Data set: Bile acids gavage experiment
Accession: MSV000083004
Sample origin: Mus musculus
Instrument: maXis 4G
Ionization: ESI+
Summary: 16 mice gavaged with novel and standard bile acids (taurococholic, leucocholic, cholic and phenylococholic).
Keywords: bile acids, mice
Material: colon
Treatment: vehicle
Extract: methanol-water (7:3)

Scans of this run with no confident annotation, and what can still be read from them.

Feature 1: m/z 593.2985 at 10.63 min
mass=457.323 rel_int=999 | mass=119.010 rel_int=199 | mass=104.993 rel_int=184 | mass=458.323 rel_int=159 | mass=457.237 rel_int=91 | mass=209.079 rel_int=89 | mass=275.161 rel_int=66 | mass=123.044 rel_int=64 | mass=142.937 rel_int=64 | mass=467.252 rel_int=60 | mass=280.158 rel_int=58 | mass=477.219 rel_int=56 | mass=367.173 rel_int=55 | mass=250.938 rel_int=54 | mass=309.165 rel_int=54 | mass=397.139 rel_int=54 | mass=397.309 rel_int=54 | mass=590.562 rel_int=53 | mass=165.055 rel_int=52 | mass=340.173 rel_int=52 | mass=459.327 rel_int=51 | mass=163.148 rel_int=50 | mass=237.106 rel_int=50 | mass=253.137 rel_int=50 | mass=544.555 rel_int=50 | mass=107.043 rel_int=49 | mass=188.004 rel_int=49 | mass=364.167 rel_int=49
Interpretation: Small ions: 163.148 C12H19+, 123.044 C7H7O2+.

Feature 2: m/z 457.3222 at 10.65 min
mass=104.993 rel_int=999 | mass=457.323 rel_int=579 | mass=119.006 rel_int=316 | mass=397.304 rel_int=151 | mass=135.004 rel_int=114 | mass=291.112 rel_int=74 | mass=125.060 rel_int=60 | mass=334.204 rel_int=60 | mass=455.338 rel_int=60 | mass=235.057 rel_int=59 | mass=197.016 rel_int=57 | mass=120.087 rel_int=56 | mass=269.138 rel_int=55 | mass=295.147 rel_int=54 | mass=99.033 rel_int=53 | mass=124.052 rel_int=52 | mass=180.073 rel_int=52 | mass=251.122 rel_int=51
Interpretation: Precursor loses C2H4O2 to 397.304. Small ions: 125.060 C7H9O2+.

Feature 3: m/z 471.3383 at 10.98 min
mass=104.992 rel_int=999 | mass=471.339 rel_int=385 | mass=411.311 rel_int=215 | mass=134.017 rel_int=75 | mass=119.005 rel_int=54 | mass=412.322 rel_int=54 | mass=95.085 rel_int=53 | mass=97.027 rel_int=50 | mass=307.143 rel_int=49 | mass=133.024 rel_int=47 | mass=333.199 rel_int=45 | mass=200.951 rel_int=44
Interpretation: Small ions: 95.085 C7H11+. Formula candidates: C25H47N2O6+ (54% of fragment height).

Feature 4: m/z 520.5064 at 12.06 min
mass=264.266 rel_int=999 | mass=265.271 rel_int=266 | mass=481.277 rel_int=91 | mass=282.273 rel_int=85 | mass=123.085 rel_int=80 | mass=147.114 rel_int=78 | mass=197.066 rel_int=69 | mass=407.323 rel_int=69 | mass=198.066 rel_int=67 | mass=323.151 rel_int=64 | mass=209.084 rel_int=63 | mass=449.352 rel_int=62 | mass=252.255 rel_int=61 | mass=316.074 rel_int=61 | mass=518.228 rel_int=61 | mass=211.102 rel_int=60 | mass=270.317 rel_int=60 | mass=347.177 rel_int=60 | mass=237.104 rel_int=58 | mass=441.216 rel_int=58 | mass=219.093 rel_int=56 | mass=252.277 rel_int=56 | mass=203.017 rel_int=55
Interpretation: Composition C34H66NO2+; not identified further. Some main peaks are unassigned, so the spectrum may be mixed.
